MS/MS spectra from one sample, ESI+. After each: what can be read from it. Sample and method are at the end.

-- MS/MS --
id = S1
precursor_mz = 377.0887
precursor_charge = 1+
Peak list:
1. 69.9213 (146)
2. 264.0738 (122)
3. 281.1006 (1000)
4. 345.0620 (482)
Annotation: Likely formula C14H18N4O5S ([M+Na]+, ion C14H18N4NaO5S+). This ion alone may not settle the call. Confidence 0.90. Elutes at 4.4 min.
Assigned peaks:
281.1006: C13H14N4NaO2+ (CH4O3S lost)
345.0620: C13H14N4NaO4S+ (CH4O lost)

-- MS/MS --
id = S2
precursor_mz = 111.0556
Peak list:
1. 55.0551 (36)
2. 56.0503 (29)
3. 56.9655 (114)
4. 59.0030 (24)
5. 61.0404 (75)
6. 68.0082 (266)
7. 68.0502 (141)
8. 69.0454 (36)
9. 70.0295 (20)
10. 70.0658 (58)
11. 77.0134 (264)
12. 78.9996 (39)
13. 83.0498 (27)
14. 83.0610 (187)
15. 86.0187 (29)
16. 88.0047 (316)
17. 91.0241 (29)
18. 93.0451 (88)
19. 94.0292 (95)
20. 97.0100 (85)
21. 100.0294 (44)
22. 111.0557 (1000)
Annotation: Likely formula C5H6N2O ([M+H]+, ion C5H7N2O+). Elutes at 4.5 min.

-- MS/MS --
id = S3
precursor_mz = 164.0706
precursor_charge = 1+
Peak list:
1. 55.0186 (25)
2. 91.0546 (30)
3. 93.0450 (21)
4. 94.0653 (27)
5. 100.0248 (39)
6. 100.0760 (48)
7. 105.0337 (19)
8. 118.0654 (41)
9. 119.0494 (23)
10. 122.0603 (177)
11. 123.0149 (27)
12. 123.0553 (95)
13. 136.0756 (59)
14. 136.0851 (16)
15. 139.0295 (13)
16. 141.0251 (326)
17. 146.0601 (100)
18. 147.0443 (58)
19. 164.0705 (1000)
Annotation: Likely formula C9H9NO2 ([M+H]+, ion C9H10NO2+). Elutes at 4.5 min.

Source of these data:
Mass spectrometer: Q Exactive Plus
Sample: material: carnitine standard; method: positive mode, Q Exactive Plus; run type: standard
Data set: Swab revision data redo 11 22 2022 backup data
